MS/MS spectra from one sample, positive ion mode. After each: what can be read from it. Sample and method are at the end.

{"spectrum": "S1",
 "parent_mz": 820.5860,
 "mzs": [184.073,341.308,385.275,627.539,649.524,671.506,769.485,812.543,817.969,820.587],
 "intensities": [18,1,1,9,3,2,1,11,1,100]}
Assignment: Tentative composition C47H83NO8P+. Class: Glycerophospholipids. RT 378 s.

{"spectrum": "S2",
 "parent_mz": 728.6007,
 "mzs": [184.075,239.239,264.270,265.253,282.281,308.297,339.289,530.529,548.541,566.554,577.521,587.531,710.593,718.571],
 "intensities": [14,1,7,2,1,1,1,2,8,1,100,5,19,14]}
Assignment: Probably HexCer 36:1;O2, C42H81NO8, as [M+H]+. A better scan would help confirm this. RT 405 s.

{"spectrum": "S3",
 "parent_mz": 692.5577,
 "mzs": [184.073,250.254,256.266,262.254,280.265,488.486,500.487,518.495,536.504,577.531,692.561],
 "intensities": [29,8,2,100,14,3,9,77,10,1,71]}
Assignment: Likely inorganic or metal-containing ion. A better scan would help confirm this. RT 377 s.

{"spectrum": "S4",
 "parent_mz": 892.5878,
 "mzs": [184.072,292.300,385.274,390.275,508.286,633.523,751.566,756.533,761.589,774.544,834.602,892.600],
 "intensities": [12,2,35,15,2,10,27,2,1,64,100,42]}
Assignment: Precursor loses C2H8NO4P to 751.566. Tentative composition C53H83NO8P+. RT 396 s.

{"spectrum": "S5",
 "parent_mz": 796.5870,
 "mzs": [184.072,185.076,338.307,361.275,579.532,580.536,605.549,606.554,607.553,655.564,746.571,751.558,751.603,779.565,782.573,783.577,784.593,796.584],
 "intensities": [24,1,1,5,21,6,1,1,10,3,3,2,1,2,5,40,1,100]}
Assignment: Tentative composition C45H83NO8P+. RT 383 s.

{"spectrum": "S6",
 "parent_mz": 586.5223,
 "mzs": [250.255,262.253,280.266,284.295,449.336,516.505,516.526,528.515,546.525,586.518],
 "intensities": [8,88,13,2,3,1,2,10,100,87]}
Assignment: Tentatively the lipid Cer 36:2;O2 (C36H69NO3, [M+Na]+). RT 417 s.

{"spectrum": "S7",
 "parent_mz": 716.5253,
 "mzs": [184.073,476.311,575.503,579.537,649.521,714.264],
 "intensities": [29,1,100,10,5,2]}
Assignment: Precursor loses C2H8NO4P to 575.503. Tentative composition C39H75NO8P+. RT 379 s.

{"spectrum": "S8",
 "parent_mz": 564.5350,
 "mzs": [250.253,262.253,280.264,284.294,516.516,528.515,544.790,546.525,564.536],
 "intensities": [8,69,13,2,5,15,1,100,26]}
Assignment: Precursor loses H2O to 546.525. Tentatively the lipid Cer 36:2;O2 (C36H69NO3, [M+H]+). RT 414 s.

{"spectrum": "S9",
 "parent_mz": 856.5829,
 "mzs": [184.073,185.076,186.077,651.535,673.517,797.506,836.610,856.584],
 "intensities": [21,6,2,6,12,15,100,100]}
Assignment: Precursor loses C3H9N to 797.506. Tentative composition C48H84NNaO8P+. RT 404 s.

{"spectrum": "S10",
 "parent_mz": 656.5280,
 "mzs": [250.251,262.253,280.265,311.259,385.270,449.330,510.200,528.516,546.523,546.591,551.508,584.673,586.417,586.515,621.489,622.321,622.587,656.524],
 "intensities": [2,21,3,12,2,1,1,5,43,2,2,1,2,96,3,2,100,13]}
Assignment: Tentative composition C41H70NO5+. RT 418 s.

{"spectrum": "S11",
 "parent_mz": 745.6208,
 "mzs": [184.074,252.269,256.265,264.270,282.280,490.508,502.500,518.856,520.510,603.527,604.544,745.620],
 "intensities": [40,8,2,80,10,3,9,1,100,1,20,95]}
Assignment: Probably SM 37:1;O2, C42H85N2O6P, as [M+H]+. RT 407 s.

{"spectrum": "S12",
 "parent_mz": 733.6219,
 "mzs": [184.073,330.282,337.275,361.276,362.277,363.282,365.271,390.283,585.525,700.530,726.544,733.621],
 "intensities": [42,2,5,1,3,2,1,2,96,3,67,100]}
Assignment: Likely formula C41H85N2O6P ([M+H]+, ion C41H86N2O6P+). RT 402 s.

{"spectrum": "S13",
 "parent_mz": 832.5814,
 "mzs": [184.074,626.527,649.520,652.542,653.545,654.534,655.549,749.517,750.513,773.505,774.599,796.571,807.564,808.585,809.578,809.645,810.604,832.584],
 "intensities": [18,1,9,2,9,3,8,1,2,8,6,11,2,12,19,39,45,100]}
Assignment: Precursor loses C3H9N to 773.505. Tentative composition C46H84NNaO8P+. RT 408 s.

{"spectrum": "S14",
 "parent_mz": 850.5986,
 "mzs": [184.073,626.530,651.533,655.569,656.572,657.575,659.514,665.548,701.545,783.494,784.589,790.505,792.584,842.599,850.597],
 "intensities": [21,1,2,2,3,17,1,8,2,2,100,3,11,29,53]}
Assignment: Tentatively the lipid PC 40:6;O (C48H84NO9P, [M+H]+). RT 381 s.

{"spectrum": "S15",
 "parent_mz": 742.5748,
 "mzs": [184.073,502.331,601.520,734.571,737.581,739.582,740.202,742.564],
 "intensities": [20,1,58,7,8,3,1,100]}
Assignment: Tentative composition C42H81NO7P+. RT 390 s.

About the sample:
Source: Mus musculus
Method: QTOF positive mode
Material: retinal tissue
Time: 1 year old
Sex: male
Data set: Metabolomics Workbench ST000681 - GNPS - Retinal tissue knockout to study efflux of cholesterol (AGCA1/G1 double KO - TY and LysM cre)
Tags: Metabolomics Workbench, ST000681, MS analysis
